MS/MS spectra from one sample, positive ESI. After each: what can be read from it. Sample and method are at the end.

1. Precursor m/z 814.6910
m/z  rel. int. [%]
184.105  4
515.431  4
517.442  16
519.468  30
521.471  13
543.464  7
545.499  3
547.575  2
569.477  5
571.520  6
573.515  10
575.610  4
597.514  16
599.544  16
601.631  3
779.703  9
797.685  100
Tentative composition C51H92NO6+. Observed at 25.9 min.

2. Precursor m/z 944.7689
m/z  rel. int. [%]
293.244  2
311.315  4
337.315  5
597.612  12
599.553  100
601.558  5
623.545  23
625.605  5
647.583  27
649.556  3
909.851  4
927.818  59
Tentative composition C61H102NO6+. Observed at 26.5 min.
Peaks:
- 599.553 = C44H71+
- 623.545 = C45H69N+•
- 647.583 = C41H77NO4+•

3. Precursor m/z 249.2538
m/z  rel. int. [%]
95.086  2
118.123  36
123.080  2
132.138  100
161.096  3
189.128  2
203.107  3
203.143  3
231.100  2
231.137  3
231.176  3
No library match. Formula: undetermined. Small ions: 132.138 C7H18NO+, 118.123 C6H16NO+. Observed at 25.8 min.

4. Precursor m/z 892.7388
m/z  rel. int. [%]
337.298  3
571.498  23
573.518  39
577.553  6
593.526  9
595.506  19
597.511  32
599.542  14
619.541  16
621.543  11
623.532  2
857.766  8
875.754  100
Tentative composition C57H98NO6+. Observed at 26.2 min.

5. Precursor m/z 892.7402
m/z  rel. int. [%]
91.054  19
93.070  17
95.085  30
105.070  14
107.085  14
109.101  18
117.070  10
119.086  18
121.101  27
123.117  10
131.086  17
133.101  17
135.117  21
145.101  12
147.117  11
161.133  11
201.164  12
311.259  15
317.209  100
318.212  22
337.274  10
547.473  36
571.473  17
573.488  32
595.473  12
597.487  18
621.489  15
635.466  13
Composition C57H98NO6+; not identified further. Observed at 26.4 min.
Peaks:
- 91.054 = C7H7+
- 93.070 = C7H9+
- 95.085 = C7H11+
- 105.070 = C8H9+
- 107.085 = C8H11+
- 109.101 = C8H13+
- 117.070 = C9H9+
- 119.086 = C9H11+
- 121.101 = C9H13+
- 123.117 = C9H15+
- 131.086 = C10H11+
- 133.101 = C10H13+
- 135.117 = C10H15+
- 145.101 = C11H13+
- 147.117 = C11H15+
- 161.133 = C12H17+
- 201.164 = C15H21+
- 311.259 = C19H35O3+
- 337.274 = C21H37O3+
- 547.473 = C35H63O4+
- 571.473 = C37H63O4+
- 573.488 = C37H65O4+
- 595.473 = C39H63O4+
- 597.487 = C39H65O4+
- 621.489 = C41H65O4+
- 635.466 = C41H63O5+

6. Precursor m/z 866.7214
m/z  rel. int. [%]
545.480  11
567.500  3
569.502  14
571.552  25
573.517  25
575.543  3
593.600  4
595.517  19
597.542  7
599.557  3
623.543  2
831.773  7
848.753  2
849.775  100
Tentative composition C55H96NO6+. Much of the strong signal is not assigned to this ion. Observed at 26.1 min.

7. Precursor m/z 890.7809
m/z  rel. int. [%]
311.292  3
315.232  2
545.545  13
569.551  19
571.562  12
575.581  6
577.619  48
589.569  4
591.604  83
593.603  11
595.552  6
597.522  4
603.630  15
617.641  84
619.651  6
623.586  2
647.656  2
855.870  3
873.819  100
Tentative composition C55H104NO7+. A better scan would help confirm this. Observed at 25.9 min.

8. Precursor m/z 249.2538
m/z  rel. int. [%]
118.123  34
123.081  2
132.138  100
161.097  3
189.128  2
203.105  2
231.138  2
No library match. Formula: undetermined. Small ions: 132.138 C7H18NO+, 118.123 C6H16NO+. Observed at 26.1 min.

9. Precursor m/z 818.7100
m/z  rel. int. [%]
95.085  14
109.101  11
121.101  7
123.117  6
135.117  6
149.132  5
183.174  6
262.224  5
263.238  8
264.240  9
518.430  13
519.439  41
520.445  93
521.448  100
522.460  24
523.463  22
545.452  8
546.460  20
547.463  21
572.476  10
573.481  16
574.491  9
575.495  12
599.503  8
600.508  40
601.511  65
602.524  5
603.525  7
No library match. Formula: undetermined. Small ions: 135.117 C10H15+, 123.117 C9H15+, 121.101 C9H13+, 109.101 C8H13+, 95.085 C7H11+. Observed at 26.3 min.

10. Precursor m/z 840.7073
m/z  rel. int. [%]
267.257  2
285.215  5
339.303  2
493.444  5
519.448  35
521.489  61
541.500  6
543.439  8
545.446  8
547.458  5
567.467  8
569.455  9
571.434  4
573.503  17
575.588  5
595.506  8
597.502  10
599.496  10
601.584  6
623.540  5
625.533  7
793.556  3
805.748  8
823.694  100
Tentative composition C53H94NO6+. Observed at 26.2 min.

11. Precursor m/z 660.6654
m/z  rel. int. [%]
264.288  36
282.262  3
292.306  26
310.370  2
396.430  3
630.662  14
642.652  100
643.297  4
Composition C44H86NO2+; not identified further. A better scan would help confirm this. Observed at 26.1 min.

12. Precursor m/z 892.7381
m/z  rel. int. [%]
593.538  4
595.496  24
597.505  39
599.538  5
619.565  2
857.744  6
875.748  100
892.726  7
Tentative composition C57H98NO6+. A better scan would help confirm this. Much of the strong signal is not assigned to this ion. Observed at 26.0 min.

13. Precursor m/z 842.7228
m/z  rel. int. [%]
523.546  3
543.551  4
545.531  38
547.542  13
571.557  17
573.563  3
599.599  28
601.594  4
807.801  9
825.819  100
Composition C53H96NO6+; not identified further. A better scan would help confirm this. Much of the strong signal is not assigned to this ion. Observed at 26.2 min.

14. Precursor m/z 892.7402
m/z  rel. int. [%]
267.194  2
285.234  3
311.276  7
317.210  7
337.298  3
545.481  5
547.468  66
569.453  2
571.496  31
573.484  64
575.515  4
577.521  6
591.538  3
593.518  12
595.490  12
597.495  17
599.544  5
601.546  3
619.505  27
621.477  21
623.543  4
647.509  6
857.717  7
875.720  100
Composition C57H98NO6+; not identified further. Observed at 26.4 min.

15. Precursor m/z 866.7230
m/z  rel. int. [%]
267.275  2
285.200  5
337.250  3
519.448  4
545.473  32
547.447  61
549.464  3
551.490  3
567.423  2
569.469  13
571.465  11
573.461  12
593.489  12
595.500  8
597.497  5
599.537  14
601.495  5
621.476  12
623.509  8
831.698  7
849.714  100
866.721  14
Tentative composition C55H96NO6+. Observed at 26.2 min.

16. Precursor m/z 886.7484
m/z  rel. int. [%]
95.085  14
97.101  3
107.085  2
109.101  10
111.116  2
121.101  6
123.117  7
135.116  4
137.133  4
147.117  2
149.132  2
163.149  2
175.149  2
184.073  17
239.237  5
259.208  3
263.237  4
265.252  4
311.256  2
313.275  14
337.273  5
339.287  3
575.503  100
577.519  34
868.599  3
Ion C55H100NO7+, likely [M+NH4]+ of C55H96O7; structure open. Observed at 26.4 min.
Peaks:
- 95.085 = C7H11+
- 109.101 = C8H13+
- 121.101 = C9H13+
- 123.117 = C9H15+
- 135.116 = C10H15+
- 184.073 = C9H12O4+•
- 239.237 = C16H31O+
- 313.275 = C19H37O3+
- 337.273 = C21H37O3+
- 575.503 = C37H67O4+
- 577.519 = C37H69O4+

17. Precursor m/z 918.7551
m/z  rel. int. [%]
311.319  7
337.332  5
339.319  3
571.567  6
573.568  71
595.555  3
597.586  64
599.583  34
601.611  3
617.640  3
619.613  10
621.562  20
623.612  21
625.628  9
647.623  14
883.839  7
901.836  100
Composition C59H100NO6+; not identified further. A better scan would help confirm this. Observed at 26.5 min.

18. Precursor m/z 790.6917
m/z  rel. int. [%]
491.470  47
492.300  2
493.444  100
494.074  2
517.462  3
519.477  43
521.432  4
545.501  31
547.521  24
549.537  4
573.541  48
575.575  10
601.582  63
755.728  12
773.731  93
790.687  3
Composition C49H92NO6+; not identified further. A better scan would help confirm this. Observed at 26.1 min.

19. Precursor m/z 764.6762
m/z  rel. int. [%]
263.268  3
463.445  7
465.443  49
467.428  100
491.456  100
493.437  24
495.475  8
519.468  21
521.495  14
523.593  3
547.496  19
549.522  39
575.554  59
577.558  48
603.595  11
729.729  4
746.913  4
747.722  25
Composition C47H90NO6+; not identified further. A better scan would help confirm this. Observed at 26.2 min.

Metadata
Acquired on: LTQ Velos ETD
Preparation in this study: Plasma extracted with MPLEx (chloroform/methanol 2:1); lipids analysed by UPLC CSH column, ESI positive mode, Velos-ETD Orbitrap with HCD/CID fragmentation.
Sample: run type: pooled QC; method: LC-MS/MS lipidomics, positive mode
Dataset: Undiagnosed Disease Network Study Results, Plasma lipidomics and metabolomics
